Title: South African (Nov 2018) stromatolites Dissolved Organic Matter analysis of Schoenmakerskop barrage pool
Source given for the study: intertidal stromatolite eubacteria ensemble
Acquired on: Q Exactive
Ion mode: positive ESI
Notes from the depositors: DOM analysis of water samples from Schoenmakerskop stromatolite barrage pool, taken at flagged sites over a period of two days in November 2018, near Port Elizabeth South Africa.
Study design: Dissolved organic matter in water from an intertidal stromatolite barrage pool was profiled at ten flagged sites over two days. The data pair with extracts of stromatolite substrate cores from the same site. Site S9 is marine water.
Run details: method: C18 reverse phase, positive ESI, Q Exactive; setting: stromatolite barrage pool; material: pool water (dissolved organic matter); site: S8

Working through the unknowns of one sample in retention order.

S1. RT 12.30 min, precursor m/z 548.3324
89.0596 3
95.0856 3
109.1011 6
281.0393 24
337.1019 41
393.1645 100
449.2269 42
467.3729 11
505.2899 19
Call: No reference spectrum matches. Candidate ion formulas, none certain: C25H52NNaO8P+ (score 0.40, explains 88%). Small ions: 109.1011 C8H13+.

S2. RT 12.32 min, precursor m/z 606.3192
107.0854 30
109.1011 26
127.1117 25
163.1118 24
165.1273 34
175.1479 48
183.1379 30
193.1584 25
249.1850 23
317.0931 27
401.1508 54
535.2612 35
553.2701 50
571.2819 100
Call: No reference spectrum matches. Candidate ion formulas, none certain: C32H49NO8P+ (score 0.42, explains 100%). Losses from the precursor: H2O + NH3 to 571.2819. Small ions: 165.1273 C11H17O+, 163.1118 C11H15O+, 127.1117 C8H15O+, 109.1011 C8H13+, 107.0854 C8H11+.

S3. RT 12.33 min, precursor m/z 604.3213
87.0441 33 C4H7O2+
107.0855 10 C8H11+
121.0647 17 C8H9O+
163.0751 12 C10H11O2+
165.1273 12 C11H17O+
175.1479 19 C13H19+
177.1273 100 C12H17O+
193.1584 10 C13H21O+
207.1014 58 C12H15O3+
263.1641 62 C16H23O3+
399.1527 18 C20H32BrO3+
533.2612 10 C30H46BrO3+
551.2719 15 C30H48BrO4+
569.2836 33 C30H50BrO5+
Call: Ion formula probably C30H55BrNO6+. Estimated probability 0.65.
